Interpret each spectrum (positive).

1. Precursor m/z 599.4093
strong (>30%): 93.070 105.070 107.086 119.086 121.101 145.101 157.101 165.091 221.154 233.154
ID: Tentative composition C40H55O4+. Estimated probability 0.79. tR 643 s.
Assigned peaks: m/z 93.070 C7H9+; m/z 105.070 C8H9+; m/z 107.086 C8H11+; m/z 119.086 C9H11+; m/z 121.101 C9H13+; m/z 145.101 C11H13+; m/z 157.101 C12H13+; m/z 165.091 C10H13O2+; m/z 221.154 C14H21O2+; m/z 233.154 C15H21O2+

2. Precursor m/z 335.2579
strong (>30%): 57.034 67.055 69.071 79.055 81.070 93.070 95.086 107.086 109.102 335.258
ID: Tentatively the lipid MG 18:3 (C21H36O4, [M+H-H2O]+). Estimated probability 0.69. tR 671 s.
Assigned peaks: m/z 57.034 C3H5O+; m/z 67.055 C5H7+; m/z 69.071 C5H9+; m/z 79.055 C6H7+; m/z 81.070 C6H9+; m/z 93.070 C7H9+; m/z 95.086 C7H11+; m/z 107.086 C8H11+; m/z 109.102 C8H13+; m/z 335.258 C21H35O3+ precursor

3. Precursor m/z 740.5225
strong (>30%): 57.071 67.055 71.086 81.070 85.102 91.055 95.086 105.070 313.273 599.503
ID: Composition C41H75NO8P+; not identified further. Class: Glycerophospholipids. Estimated probability 1.00. tR 642 s.
Assigned peaks: m/z 57.071 C4H9+; m/z 67.055 C5H7+; m/z 71.086 C5H11+; m/z 81.070 C6H9+; m/z 85.102 C6H13+; m/z 91.055 C7H7+; m/z 95.086 C7H11+; m/z 105.070 C8H9+

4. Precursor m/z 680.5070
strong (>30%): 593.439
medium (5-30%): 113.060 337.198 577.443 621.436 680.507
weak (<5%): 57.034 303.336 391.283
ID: Tentative composition C37H71NNaO8+. Another ion of the same compound would help confirm this. tR 643 s.

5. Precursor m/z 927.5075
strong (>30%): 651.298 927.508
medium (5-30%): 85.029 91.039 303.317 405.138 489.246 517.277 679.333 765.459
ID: By mass alone: 91.039 C3H7O3+, 85.029 C4H5O2+. tR 647 s.

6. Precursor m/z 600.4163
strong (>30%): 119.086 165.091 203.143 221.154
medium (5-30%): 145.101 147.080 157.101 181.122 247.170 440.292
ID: By mass alone: 157.101 C12H13+, 145.101 C11H13+, 119.086 C9H11+. tR 673 s.

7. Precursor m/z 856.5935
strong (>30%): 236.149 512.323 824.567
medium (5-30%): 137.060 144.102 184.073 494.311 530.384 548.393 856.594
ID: By mass alone: 144.102 C7H14NO2+. tR 650 s.

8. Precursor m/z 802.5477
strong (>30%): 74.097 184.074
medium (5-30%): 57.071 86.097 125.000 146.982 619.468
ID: By mass alone: 86.097 C5H12N+, 74.097 C4H12N+. tR 658 s.

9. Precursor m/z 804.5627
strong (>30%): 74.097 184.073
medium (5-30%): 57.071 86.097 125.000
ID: By mass alone: 86.097 C5H12N+, 74.097 C4H12N+. tR 665 s.

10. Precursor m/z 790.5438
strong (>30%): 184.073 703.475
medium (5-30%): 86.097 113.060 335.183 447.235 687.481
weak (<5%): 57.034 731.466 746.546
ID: By mass alone: 113.060 C6H9O2+, 86.097 C5H12N+. tR 646 s.

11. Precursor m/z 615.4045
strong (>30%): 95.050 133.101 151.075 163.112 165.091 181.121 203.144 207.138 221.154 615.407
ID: Tentative composition C40H55O5+. Another ion of the same compound would help confirm this. Estimated probability 0.67. tR 669 s.
Assigned peaks: m/z 95.050 C6H7O+; m/z 133.101 C10H13+; m/z 151.075 C9H11O2+; m/z 163.112 C11H15O+; m/z 165.091 C10H13O2+; m/z 203.144 C14H19O+; m/z 207.138 C13H19O2+; m/z 221.154 C14H21O2+; m/z 615.407 C40H55O5+ precursor

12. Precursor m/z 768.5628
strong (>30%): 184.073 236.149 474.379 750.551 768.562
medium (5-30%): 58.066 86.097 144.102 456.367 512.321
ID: By mass alone: 144.102 C7H14NO2+, 86.097 C5H12N+. tR 646 s.

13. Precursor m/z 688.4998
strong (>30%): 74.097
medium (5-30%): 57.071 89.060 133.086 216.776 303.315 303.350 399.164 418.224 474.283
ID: By mass alone: 89.060 C4H9O2+, 74.097 C4H12N+. Tentative formulas, best first: C37H70NO10+ (score 0.23, explains 41%). tR 660 s.

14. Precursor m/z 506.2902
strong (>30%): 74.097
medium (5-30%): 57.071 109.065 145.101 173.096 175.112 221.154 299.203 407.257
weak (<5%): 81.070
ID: By mass alone: 109.065 C7H9O+, 74.097 C4H12N+, 57.071 C4H9+. tR 670 s.

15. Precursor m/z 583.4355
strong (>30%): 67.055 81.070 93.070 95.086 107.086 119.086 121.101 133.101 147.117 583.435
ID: Tentative composition C37H59O5+. tR 673 s.
Assigned peaks: m/z 67.055 C5H7+; m/z 81.070 C6H9+; m/z 93.070 C7H9+; m/z 95.086 C7H11+; m/z 107.086 C8H11+; m/z 119.086 C9H11+; m/z 121.101 C9H13+; m/z 133.101 C10H13+; m/z 147.117 C11H15+; m/z 583.435 C37H59O5+ precursor

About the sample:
Organism: Ulva
MS platform: Q Exactive HF
Preparation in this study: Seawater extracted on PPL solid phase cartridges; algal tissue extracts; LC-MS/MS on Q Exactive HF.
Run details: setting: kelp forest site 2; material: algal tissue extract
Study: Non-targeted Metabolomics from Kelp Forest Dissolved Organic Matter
